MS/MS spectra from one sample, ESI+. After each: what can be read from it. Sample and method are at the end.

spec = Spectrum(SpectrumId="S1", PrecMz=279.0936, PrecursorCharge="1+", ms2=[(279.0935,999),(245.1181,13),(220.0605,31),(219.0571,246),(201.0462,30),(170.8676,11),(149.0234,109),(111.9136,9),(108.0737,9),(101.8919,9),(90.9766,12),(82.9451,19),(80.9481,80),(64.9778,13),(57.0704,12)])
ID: Ion formula probably C18H16OP+. A better scan would help confirm this. It comes off at 4.0 min.

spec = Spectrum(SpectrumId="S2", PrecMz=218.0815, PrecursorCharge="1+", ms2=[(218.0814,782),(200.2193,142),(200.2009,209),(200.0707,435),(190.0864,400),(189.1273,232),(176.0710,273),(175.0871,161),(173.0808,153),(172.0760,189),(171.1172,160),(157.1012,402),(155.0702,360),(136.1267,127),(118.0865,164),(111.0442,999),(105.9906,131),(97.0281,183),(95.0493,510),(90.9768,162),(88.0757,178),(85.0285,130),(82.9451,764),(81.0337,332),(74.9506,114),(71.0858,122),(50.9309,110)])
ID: Ion formula probably C12H12NO3+. A better scan would help confirm this. It comes off at 4.2 min.

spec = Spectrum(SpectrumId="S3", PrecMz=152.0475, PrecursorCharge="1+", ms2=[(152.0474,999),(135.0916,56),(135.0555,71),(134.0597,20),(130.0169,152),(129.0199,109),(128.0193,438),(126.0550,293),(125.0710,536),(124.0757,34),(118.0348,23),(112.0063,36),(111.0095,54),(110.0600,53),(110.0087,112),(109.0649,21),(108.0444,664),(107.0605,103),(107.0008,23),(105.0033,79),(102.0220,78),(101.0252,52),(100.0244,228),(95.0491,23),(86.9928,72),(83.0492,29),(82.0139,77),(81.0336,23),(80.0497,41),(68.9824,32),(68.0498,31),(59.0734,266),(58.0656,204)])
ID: By mass alone: 80.0497 C5H6N+, 58.0656 C3H8N+. It comes off at 4.1 min.

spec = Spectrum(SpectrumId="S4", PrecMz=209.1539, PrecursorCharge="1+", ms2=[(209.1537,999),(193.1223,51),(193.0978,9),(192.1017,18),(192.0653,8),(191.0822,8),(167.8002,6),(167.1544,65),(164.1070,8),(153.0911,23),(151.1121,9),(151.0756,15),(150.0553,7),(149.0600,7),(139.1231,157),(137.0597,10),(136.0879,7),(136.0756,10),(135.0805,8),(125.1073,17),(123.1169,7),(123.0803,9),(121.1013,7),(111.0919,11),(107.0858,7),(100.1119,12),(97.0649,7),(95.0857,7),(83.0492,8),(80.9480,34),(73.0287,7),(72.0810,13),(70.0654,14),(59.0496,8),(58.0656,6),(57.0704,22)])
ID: Ion formula probably C13H21O2+. It comes off at 4.3 min.

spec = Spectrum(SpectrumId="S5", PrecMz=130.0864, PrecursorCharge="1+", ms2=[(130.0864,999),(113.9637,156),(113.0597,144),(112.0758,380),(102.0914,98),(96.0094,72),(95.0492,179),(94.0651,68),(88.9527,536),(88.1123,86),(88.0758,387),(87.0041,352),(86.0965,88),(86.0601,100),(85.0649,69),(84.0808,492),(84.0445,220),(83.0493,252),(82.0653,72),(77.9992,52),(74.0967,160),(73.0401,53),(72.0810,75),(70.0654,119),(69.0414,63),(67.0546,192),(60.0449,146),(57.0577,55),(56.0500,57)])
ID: Ion C6H12NO2+, likely [M+H]+ of C6H11NO2; structure open. It comes off at 4.2 min.
Peak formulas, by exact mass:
m/z 130.0864 precursor
m/z 113.0597 C6H9O2+ loss of NH3
m/z 112.0758 C6H10NO+ loss of H2O
m/z 102.0914 C5H12NO+ loss of CO
m/z 95.0492 C6H7O+ loss of H2O + NH3
m/z 94.0651 C6H8N+ loss of 2 H2O
m/z 88.0758 C4H10NO+ loss of C2H2O
m/z 86.0965 C5H12N+ loss of CO2
m/z 86.0601 C4H8NO+ loss of C2H4O
m/z 85.0649 C5H9O+ loss of CH3NO
m/z 84.0808 C5H10N+ loss of CH2O2
m/z 84.0445 C4H6NO+ loss of C2H6O
m/z 83.0493 C5H7O+ loss of CH5NO
m/z 82.0653 C5H8N+ loss of CH4O2
m/z 74.0967 C4H12N+ loss of C2O2
m/z 72.0810 C4H10N+ loss of C2H2O2
m/z 70.0654 C4H8N+ loss of C2H4O2
m/z 67.0546 C5H7+ loss of CH5NO2
m/z 60.0449 C2H6NO+ loss of C4H6O
m/z 56.0500 C3H6N+ loss of C3H6O2

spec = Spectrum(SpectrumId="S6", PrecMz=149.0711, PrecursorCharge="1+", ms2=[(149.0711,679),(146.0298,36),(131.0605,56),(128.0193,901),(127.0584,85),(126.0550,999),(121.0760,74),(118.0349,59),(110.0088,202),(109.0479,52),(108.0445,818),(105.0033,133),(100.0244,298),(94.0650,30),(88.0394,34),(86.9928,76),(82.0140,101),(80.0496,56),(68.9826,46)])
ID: The ion is C8H9N2O+. Much of the strong signal is not assigned to this ion. It comes off at 4.0 min.

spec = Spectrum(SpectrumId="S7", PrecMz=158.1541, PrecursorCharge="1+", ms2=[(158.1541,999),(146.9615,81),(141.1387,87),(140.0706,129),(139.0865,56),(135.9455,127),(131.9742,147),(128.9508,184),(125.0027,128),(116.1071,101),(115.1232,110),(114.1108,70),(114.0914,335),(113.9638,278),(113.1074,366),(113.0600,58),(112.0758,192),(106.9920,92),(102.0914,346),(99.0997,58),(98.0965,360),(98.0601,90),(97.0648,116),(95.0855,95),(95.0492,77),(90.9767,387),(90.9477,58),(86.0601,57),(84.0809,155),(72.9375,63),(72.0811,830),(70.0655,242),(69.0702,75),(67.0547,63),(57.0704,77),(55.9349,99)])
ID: Ion C9H20NO+, likely [M+H]+ of C9H19NO; structure open. It comes off at 4.2 min.

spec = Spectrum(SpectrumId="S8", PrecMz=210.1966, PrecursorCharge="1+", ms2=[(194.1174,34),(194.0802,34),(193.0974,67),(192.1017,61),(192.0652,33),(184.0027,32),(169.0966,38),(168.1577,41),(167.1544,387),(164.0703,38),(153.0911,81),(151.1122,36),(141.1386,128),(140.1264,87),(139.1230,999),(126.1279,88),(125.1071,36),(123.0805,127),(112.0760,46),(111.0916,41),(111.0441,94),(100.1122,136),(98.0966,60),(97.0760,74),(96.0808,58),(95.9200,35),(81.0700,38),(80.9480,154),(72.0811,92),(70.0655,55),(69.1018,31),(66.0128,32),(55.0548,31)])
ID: Ion formula probably C12H24N3+. It comes off at 4.4 min.
Peak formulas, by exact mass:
m/z 167.1544 C10H19N2+ loss of C2H5N
m/z 141.1386 C8H17N2+ loss of C4H7N
m/z 139.1230 C8H15N2+ loss of C4H9N
m/z 126.1279 C8H16N+ loss of C4H8N2
m/z 111.0916 C6H11N2+ loss of C6H13N
m/z 100.1122 C6H14N+
m/z 98.0966 C6H12N+
m/z 97.0760 C5H9N2+
m/z 96.0808 C6H10N+
m/z 72.0811 C4H10N+
m/z 70.0655 C4H8N+

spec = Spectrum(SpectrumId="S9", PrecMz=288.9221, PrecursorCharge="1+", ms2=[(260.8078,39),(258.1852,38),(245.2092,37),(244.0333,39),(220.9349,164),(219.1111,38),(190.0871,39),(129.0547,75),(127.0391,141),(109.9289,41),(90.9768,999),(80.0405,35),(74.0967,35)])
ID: Likely inorganic or metal-containing ion. It comes off at 4.0 min.

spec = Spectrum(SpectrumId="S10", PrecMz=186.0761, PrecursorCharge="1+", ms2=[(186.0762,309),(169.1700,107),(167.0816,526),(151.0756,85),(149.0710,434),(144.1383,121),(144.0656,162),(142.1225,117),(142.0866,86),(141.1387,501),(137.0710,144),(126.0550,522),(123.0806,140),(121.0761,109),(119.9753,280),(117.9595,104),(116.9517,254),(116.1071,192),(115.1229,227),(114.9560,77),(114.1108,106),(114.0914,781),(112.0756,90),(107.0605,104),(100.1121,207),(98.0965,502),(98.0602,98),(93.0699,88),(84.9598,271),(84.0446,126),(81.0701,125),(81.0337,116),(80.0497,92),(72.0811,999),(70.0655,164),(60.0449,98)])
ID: Ion formula probably C8H12NO4+. It comes off at 4.4 min.

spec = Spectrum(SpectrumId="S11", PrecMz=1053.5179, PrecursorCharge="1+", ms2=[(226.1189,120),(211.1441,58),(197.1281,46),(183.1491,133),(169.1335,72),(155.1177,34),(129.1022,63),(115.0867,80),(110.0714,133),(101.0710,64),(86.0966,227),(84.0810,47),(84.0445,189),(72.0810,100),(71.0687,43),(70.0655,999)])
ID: By mass alone: 169.1335 C9H17N2O+, 129.1022 C6H13N2O+, 115.0867 C5H11N2O+, 110.0714 C5H8N3+, 101.0710 C4H9N2O+, 86.0966 C5H12N+, 84.0445 C4H6NO+, 72.0810 C4H10N+, 70.0655 C4H8N+. Possible markers: 86.0966 (leucine or isoleucine immonium), 84.0445 (glutamate or glutamine fragment), 70.0655 (proline immonium). It comes off at 4.4 min.

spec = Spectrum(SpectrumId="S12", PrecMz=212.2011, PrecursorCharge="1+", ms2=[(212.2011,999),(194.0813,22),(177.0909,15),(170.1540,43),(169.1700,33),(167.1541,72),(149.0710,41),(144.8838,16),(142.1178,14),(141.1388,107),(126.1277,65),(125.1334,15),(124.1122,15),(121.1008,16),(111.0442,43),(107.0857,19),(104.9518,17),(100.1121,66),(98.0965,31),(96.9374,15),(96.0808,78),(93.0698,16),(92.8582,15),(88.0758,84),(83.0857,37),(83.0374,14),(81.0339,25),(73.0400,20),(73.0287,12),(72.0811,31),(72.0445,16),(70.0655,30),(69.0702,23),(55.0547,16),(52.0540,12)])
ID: Ion formula probably C13H26NO+. It comes off at 4.4 min.
Peak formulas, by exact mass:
m/z 212.2011 precursor
m/z 170.1540 C10H20NO+ loss of C3H6
m/z 126.1277 C8H16N+ loss of C5H10O
m/z 125.1334 C9H17+ loss of C4H9NO
m/z 124.1122 C8H14N+ loss of C5H12O
m/z 107.0857 C8H11+
m/z 100.1121 C6H14N+
m/z 98.0965 C6H12N+
m/z 96.0808 C6H10N+
m/z 93.0698 C7H9+
m/z 88.0758 C4H10NO+
m/z 83.0857 C6H11+
m/z 81.0339 C5H5O+
m/z 72.0811 C4H10N+
m/z 72.0445 C3H6NO+
m/z 70.0655 C4H8N+
m/z 69.0702 C5H9+
m/z 55.0547 C4H7+

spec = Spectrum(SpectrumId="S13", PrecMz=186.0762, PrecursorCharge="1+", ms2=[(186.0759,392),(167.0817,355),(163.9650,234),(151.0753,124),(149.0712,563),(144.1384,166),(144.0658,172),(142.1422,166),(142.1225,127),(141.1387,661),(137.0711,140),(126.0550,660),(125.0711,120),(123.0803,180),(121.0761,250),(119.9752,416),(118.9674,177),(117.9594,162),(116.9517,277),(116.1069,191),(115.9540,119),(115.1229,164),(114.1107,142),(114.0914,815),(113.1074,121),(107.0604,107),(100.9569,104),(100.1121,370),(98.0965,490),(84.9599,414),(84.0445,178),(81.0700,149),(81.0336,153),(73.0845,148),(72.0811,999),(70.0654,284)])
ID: Ion formula probably C8H12NO4+. Much of the strong signal is not assigned to this ion. It comes off at 4.0 min.

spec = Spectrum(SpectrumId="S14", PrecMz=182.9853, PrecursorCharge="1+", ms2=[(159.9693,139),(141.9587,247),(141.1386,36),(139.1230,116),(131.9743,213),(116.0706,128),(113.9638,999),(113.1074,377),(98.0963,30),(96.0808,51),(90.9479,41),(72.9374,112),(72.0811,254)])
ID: Likely inorganic or metal-containing ion. It comes off at 4.1 min.

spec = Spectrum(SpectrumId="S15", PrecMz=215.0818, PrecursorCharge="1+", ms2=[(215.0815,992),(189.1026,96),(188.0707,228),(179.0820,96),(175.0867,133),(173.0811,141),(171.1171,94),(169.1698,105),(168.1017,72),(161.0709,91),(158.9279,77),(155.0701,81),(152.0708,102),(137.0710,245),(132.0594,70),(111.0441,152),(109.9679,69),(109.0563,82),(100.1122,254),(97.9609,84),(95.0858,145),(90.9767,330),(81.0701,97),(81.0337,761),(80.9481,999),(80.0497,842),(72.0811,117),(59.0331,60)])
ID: The ion is C12H11N2O2+. A better scan would help confirm this. It comes off at 4.3 min.

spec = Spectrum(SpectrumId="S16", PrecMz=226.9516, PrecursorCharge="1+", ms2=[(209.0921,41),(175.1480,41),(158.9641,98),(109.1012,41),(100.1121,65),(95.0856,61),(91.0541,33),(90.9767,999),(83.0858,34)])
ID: Probably not a sample metabolite as such: salt cluster ion, C3H3O6Na4+. It comes off at 4.3 min.

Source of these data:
Acquired on: Q Exactive
Study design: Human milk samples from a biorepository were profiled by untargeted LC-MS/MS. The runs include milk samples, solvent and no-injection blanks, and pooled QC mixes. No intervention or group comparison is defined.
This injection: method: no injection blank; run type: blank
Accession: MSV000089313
